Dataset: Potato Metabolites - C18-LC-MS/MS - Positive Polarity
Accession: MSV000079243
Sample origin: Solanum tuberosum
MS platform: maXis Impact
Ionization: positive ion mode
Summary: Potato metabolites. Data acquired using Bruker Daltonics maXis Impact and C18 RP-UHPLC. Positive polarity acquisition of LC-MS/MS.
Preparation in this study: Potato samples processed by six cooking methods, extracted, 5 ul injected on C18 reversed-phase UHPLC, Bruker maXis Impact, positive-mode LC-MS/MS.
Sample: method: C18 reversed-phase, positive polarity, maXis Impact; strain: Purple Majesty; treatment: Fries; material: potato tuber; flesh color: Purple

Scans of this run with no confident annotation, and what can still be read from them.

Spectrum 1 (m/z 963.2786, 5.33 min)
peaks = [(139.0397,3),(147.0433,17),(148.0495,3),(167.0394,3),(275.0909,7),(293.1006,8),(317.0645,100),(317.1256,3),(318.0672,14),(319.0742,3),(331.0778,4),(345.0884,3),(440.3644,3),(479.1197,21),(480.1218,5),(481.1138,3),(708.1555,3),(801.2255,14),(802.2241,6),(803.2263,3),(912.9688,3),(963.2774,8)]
[M]+ of C44H51O24; a weak lead is COc1cc(C=CC(=O)OC2C(C)OC(OCC3OC(Oc4cc5c(OC6OC(CO)C(O)C(O)C6O)cc(O)cc5[o+]c4-c4cc(O)c(O)c(OC)c4)C(O)C(O)C3O)C(O)C2O)ccc1O or something close to it. Confidence 0.52.
Assigned peaks: 963.2774 = C44H51O24+ precursor; 479.1197 = C22H23O12+; 317.0645 = C16H13O7+; 293.1006 = C15H17O6+; 275.0909 = C15H15O5+; 147.0433 = C9H7O2+
Candidates for C44H51O24 [M]+, with the chance of each: COc1cc(C=CC(=O)OC2C(C)OC(OCC3OC(Oc4cc5c(OC6OC(CO)C(O)C(O)C6O)cc(O)cc5[o+]c4-c4cc(O)c(O)c(OC)c4)C(O)C(O)C3O)C(O)C2O)ccc1O 0.17; COc1ccc(C=CC(=O)OC2C(C)OC(OCC3OC(Oc4cc5c(OC6OC(CO)C(O)C(O)C6O)cc(O)cc5[o+]c4-c4cc(O)c(O)c(OC)c4)C(O)C(O)C3O)C(O)C2O)cc1O 0.04; COc1cc(C=CC(=O)OC2C(O)C(C)OC(OC3C(CO)OC(Oc4cc5c(OC6OC(CO)C(O)C(O)C6O)cc(O)cc5[o+]c4-c4cc(O)c(O)c(OC)c4)C(O)C3O)C2O)ccc1O 0.04; other 0.75

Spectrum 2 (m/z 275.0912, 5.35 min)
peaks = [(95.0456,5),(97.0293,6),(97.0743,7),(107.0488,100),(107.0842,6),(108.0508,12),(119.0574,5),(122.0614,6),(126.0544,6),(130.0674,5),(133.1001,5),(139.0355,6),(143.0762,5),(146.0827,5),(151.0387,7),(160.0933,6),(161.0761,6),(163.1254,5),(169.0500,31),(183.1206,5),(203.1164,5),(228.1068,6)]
C15H15O5+; most likely C15H14O5 as [M+H]+. No structure assigned. Confidence 0.81.
Assigned peaks: 169.0500 = C8H9O4+ (loss of C7H6O); 151.0387 = C8H7O3+ (loss of C7H8O2); 107.0488 = C7H7O+ (loss of C8H8O4)
Candidates for C15H14O5 [M+H]+, with the chance of each: phloretin, O=C(CCc1ccc(O)cc1)c1c(O)cc(O)cc1O 0.35; other 0.65

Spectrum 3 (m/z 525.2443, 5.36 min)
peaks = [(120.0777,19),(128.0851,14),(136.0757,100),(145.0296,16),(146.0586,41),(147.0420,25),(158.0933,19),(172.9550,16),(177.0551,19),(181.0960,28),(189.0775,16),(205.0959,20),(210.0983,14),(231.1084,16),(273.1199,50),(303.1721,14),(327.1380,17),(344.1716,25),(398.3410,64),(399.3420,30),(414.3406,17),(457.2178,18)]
Fragments with one fitting formula: 136.0757 C8H10NO+.

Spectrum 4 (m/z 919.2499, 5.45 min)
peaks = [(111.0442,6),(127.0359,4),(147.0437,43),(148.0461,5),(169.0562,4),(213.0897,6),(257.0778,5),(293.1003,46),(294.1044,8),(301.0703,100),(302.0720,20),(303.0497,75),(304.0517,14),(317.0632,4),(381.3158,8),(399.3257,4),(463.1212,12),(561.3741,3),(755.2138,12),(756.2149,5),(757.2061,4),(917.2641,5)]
Tentative composition C42H47O23+. Confidence 0.83.
Assigned peaks: 755.2138 = C37H39O17+ (loss of C5H8O6); 463.1212 = C22H23O11+; 303.0497 = C15H11O7+; 301.0703 = C16H13O6+; 293.1003 = C15H17O6+; 213.0897 = C14H13O2+; 147.0437 = C9H7O2+; 111.0442 = C6H7O2+

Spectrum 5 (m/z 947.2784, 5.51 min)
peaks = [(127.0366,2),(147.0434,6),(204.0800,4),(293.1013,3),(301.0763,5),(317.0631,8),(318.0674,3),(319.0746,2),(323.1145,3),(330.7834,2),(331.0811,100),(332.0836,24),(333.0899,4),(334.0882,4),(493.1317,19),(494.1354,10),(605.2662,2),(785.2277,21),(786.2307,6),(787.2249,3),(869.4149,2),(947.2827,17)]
[M]+ of C44H51O23; a weak lead is Malvidin-3-(p-coumaroyl)-rutinoside-5-glucoside, COc1cc(-c2[o+]c3cc(O)cc(OC4OC(CO)C(O)C(O)C4O)c3cc2OC2OC(COC3OC(C)C(OC(=O)C=Cc4ccc(O)cc4)C(O)C3O)C(O)C(O)C2O)cc(OC)c1O or something close to it. Confidence 0.53.
Assigned peaks: 947.2827 = C44H51O23+ precursor; 785.2277 = C38H41O18+ (loss of C6H10O5); 493.1317 = C23H25O12+; 331.0811 = C17H15O7+; 301.0763 = C9H17O11+; 147.0434 = C9H7O2+
Candidates for C44H51O23 [M]+, with the chance of each: Malvidin-3-(p-coumaroyl)-rutinoside-5-glucoside, COc1cc(-c2[o+]c3cc(O)cc(OC4OC(CO)C(O)C(O)C4O)c3cc2OC2OC(COC3OC(C)C(OC(=O)C=Cc4ccc(O)cc4)C(O)C3O)C(O)C(O)C2O)cc(OC)c1O 0.32; COc1cc(-c2[o+]c3cc(O)cc(OC4OC(CO)C(O)C(O)C4O)c3cc2OC2OC(COC3OC(C)C(O)C(O)C3O)C(O)C(OC(=O)C=Cc3ccc(O)cc3)C2O)cc(OC)c1O 0.04; other 0.64

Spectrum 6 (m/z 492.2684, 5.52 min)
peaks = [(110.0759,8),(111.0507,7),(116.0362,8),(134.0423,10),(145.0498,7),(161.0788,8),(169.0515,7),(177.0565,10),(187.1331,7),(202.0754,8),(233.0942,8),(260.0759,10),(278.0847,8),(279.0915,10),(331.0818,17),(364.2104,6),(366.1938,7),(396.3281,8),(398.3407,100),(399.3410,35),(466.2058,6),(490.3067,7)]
Unknown.

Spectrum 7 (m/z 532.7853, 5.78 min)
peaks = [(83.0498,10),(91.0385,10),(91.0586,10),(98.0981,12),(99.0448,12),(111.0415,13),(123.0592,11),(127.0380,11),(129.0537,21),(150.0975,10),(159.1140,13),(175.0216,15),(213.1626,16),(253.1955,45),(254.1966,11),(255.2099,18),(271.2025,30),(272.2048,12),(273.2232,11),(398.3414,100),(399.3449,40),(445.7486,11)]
Fragments with one fitting formula: 91.0385 C3H7O3+, 83.0498 C5H7O+.

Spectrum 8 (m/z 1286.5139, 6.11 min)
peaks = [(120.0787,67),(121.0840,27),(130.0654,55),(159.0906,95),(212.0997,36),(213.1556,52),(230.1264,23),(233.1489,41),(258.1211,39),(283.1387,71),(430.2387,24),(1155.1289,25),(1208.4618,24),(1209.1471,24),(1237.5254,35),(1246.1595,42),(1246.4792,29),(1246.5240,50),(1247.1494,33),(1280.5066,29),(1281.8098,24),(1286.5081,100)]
Neutral losses: C6H6 to 1208.4618. Fragments with one fitting formula: 159.0906 C10H11N2+, 130.0654 C9H8N+.
